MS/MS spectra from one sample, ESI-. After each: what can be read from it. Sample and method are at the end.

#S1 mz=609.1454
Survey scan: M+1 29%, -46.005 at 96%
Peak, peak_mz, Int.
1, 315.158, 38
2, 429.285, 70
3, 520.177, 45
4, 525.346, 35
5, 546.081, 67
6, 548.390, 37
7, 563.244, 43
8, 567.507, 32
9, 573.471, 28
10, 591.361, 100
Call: The ion is C27H29O16-. This ion alone may not settle the call. Some main peaks are unassigned, so the spectrum may be mixed. It comes off at 3889 s. Collision energy 35.

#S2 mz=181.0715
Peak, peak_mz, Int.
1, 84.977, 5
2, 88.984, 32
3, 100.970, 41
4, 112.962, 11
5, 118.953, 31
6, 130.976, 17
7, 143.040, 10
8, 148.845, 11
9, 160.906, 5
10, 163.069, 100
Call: Best ion formula, uncertain: C6H13O6-. This scan alone may not settle the call. Some main peaks are unassigned, so the spectrum may be mixed. The spectrum may be mixed. It comes off at 3929 s. Collision energy 35.

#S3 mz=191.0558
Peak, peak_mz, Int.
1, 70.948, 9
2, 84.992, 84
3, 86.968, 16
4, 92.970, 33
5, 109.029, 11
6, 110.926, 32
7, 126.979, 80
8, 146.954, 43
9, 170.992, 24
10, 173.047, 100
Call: Likely formula C7H12O6 ([M-H]-, ion C7H11O6-). Some main peaks are unassigned, so the spectrum may be mixed. It comes off at 3865 s. Collision energy 35.

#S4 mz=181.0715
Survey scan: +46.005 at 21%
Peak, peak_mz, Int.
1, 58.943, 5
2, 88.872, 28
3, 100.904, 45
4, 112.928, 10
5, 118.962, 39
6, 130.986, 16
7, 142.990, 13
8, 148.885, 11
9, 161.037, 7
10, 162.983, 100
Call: Best ion formula, uncertain: C6H13O6-. This scan alone may not settle the call. Some main peaks are unassigned, so the spectrum may be mixed. It comes off at 3854 s. Collision energy 35.

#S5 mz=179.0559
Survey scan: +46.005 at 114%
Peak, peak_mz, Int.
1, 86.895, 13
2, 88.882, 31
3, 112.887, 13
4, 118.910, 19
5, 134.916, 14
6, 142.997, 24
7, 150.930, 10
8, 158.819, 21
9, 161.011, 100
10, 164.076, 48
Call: Best ion formula, uncertain: C6H11O6-. Some main peaks are unassigned, so the spectrum may be mixed. It comes off at 3859 s. Collision energy 35.

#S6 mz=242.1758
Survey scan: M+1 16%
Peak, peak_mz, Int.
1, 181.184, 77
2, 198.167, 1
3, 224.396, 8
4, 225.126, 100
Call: Best ion formula, uncertain: C13H24NO3-. This scan alone may not settle the call. Some main peaks are unassigned, so the spectrum may be mixed. It comes off at 3750 s. Collision energy 35.

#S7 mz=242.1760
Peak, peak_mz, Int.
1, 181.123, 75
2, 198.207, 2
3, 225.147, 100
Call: Best ion formula, uncertain: C13H24NO3-. It comes off at 3756 s. Collision energy 35.

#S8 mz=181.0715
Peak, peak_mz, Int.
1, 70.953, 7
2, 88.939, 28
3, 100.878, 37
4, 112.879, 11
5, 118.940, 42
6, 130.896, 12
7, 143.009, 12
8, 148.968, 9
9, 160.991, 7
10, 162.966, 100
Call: Best ion formula, uncertain: C6H13O6-. Some main peaks are unassigned, so the spectrum may be mixed. The spectrum may be mixed. It comes off at 3900 s. Collision energy 35.

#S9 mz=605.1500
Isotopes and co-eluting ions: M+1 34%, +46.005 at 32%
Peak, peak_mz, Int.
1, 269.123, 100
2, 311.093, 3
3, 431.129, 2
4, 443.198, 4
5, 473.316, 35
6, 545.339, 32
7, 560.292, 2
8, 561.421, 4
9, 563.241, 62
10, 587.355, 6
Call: Best ion formula, uncertain: C28H29O15-. This scan alone may not settle the call. Some main peaks are unassigned, so the spectrum may be mixed. It comes off at 3782 s. Collision energy 35.

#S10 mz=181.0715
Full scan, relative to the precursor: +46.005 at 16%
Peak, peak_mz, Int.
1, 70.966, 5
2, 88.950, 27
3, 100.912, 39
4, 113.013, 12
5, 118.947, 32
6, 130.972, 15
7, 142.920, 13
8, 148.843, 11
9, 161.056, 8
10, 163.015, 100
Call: Best ion formula, uncertain: C6H13O6-. This scan alone may not settle the call. Some main peaks are unassigned, so the spectrum may be mixed. It comes off at 3775 s. Collision energy 35.

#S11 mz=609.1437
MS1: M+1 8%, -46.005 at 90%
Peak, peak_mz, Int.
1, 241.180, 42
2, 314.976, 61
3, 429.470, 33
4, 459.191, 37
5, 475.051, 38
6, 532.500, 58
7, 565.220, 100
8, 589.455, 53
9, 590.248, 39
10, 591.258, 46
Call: Best ion formula, uncertain: C27H29O16-. This ion alone may not settle the call. Some main peaks are unassigned, so the spectrum may be mixed. It comes off at 3799 s. Collision energy 35.

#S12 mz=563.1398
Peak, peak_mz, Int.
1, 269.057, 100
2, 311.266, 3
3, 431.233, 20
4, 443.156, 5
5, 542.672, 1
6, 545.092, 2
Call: Best ion formula, uncertain: C26H27O14-. This ion alone may not settle the call. Some main peaks are unassigned, so the spectrum may be mixed. The spectrum may be mixed. It comes off at 3834 s. Collision energy 35.

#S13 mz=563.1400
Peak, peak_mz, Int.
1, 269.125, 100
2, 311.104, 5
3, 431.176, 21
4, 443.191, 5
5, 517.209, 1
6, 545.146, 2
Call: Best ion formula, uncertain: C26H27O14-. This scan alone may not settle the call. The spectrum may be mixed. It comes off at 3882 s. Collision energy 35.

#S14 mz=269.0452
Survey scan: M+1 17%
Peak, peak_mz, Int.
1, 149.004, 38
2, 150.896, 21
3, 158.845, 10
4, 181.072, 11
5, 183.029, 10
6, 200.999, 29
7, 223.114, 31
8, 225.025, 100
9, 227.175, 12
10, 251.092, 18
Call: Best ion formula, uncertain: C15H9O5-. Some main peaks are unassigned, so the spectrum may be mixed. It comes off at 3773 s. Collision energy 35.

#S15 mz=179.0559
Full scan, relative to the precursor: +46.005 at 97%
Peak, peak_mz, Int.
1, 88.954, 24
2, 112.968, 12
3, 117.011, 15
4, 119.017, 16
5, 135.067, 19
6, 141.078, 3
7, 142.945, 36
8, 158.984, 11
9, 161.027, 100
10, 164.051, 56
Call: Best ion formula, uncertain: C6H11O6-. Some main peaks are unassigned, so the spectrum may be mixed. It comes off at 3832 s. Collision energy 35.

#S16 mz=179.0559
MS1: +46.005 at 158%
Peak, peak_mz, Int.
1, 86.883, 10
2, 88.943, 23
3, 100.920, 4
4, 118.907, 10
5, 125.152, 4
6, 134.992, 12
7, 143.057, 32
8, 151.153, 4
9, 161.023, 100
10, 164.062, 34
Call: Best ion formula, uncertain: C6H11O6-. Some main peaks are unassigned, so the spectrum may be mixed. It comes off at 3887 s. Collision energy 35.

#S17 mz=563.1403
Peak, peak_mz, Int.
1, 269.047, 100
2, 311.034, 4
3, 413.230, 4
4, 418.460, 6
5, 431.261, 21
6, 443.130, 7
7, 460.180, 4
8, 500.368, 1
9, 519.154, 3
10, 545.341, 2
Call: The ion is C26H27O14-. This scan alone may not settle the call. The spectrum may be mixed. It comes off at 3796 s. Collision energy 35.

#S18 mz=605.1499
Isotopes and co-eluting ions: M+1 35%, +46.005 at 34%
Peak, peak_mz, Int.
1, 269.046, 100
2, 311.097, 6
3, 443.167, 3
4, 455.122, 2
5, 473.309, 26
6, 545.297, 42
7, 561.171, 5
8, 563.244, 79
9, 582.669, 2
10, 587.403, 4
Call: Best ion formula, uncertain: C28H29O15-. This scan alone may not settle the call. Some main peaks are unassigned, so the spectrum may be mixed. It comes off at 3760 s. Collision energy 35.

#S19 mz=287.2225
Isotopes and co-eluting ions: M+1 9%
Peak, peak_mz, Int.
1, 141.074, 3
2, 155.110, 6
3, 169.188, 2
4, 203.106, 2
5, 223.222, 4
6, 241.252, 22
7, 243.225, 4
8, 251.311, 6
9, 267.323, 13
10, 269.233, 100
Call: Best ion formula, uncertain: C16H31O4-. This scan alone may not settle the call. Some main peaks are unassigned, so the spectrum may be mixed. It comes off at 3889 s. Collision energy 35.

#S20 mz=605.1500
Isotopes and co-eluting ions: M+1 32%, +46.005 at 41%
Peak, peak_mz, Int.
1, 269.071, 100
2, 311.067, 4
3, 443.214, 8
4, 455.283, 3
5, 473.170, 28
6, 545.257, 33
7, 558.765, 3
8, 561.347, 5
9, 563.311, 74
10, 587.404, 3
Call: Best ion formula, uncertain: C28H29O15-. This scan alone may not settle the call. Some main peaks are unassigned, so the spectrum may be mixed. It comes off at 3838 s. Collision energy 35.

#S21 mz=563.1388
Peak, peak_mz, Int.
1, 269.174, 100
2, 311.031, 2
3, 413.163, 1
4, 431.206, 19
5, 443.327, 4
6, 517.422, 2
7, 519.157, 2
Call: The ion is C26H27O14-. This scan alone may not settle the call. The spectrum may be mixed. It comes off at 3768 s. Collision energy 35.

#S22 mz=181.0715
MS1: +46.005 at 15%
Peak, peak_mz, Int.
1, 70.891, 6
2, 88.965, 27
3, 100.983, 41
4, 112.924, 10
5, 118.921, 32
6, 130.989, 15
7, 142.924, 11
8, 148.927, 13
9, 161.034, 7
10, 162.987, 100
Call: Best ion formula, uncertain: C6H13O6-. This scan alone may not settle the call. Some main peaks are unassigned, so the spectrum may be mixed. It comes off at 3798 s. Collision energy 35.

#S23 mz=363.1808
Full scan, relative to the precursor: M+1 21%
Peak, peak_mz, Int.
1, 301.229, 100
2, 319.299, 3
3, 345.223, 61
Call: Best ion formula, uncertain: C20H27O6-. Some main peaks are unassigned, so the spectrum may be mixed. It comes off at 3820 s. Collision energy 35.

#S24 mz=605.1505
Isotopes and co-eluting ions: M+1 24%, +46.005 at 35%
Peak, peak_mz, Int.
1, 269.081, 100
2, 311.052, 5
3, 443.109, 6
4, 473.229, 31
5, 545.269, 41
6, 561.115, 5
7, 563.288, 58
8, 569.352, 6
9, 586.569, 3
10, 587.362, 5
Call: Best ion formula, uncertain: C28H29O15-. This scan alone may not settle the call. Some main peaks are unassigned, so the spectrum may be mixed. It comes off at 3814 s. Collision energy 35.

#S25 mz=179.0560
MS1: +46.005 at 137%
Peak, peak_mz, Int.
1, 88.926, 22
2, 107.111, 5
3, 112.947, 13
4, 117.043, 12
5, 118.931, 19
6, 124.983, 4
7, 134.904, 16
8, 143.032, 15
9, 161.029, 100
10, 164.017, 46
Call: Best ion formula, uncertain: C6H11O6-. Some main peaks are unassigned, so the spectrum may be mixed. It comes off at 3783 s. Collision energy 35.

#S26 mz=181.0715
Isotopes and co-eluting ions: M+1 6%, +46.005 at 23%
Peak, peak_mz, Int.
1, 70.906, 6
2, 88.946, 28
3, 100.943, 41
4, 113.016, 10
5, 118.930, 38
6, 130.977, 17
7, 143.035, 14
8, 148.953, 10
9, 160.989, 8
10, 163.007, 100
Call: Best ion formula, uncertain: C6H13O6-. This scan alone may not settle the call. Some main peaks are unassigned, so the spectrum may be mixed. It comes off at 3828 s. Collision energy 35.

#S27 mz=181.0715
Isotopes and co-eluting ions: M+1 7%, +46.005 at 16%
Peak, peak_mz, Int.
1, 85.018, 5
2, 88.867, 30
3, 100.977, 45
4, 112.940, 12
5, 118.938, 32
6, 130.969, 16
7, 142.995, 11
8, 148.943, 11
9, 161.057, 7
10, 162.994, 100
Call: Best ion formula, uncertain: C6H13O6-. This scan alone may not settle the call. Some main peaks are unassigned, so the spectrum may be mixed. It comes off at 3879 s. Collision energy 35.

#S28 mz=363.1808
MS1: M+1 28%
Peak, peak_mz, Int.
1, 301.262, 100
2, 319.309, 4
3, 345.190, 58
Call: Best ion formula, uncertain: C20H27O6-. This scan alone may not settle the call. Some main peaks are unassigned, so the spectrum may be mixed. It comes off at 3818 s. Collision energy 35.

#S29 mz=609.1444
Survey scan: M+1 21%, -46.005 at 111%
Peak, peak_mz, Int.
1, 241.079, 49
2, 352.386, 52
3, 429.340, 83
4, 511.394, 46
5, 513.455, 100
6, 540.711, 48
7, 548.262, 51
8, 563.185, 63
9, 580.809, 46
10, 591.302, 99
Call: Best ion formula, uncertain: C27H29O16-. This scan alone may not settle the call. Some main peaks are unassigned, so the spectrum may be mixed. It comes off at 3856 s. Collision energy 35.

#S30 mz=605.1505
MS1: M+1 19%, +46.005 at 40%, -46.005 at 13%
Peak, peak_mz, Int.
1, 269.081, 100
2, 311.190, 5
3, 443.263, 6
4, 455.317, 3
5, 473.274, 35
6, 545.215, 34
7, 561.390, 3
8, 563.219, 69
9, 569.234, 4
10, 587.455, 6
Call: Best ion formula, uncertain: C28H29O15-. This scan alone may not settle the call. Some main peaks are unassigned, so the spectrum may be mixed. It comes off at 3889 s. Collision energy 35.

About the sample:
Listed for the study as a whole: Petroselinum crispum, blank sample
Mass spectrometer: LTQ-FT (Thermo Fisher Scientific)
Sample: cultivar: Paramount; tissue: shoot; treatment: cultivation shelf grown, 15N labeled; organism: Petroselinum crispum
Data set: LC-MS analysis of parsley
Repository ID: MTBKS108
